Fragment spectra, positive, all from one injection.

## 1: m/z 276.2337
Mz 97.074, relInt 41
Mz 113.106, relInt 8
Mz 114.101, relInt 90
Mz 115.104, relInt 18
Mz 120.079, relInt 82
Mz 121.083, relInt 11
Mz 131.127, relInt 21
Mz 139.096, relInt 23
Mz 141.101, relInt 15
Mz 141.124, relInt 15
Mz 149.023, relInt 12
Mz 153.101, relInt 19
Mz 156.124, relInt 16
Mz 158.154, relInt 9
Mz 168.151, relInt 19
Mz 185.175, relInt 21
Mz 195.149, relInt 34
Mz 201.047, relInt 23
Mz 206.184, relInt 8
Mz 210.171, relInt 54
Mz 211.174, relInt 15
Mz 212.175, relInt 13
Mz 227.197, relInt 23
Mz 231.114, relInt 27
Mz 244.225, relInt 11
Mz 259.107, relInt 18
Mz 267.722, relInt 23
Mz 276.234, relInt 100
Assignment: No formula scored well. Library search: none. Eluted at 1.7 min.

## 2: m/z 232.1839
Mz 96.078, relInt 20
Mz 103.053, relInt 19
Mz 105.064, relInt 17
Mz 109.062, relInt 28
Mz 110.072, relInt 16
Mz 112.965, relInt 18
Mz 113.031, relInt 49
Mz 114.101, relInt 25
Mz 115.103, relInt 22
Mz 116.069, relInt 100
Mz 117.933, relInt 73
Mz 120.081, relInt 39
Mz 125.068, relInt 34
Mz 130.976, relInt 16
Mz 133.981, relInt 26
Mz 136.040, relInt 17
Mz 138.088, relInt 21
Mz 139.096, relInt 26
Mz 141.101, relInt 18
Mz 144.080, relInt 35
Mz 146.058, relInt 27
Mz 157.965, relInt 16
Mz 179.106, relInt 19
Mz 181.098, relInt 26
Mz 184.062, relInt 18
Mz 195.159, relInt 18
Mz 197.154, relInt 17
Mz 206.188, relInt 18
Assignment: No formula scored well. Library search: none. Eluted at 1.8 min.

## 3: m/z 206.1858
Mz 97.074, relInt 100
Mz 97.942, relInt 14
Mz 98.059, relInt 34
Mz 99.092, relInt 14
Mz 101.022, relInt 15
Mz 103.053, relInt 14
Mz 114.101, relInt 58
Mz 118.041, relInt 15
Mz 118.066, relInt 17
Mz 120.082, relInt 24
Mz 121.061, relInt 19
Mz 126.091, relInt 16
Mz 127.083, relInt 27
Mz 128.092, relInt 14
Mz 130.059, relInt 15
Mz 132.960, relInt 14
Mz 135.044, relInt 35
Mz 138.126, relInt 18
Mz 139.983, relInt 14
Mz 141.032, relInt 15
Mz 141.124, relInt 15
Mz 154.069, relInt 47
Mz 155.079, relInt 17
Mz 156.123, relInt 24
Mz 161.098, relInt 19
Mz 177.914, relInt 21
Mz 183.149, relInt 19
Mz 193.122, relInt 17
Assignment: No formula scored well. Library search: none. Eluted at 1.8 min.

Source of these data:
Source: Xenorhabdus
Mass spectrometer: impact
Preparation in this study: Bacterial culture extracts analysed by UPLC-HRMS on a Bruker impact QTOF instrument.
Data set: Xenorhabdus Photorhabdus GoetheUni
Tags: Xenorhabdus, Photorhabus
Repository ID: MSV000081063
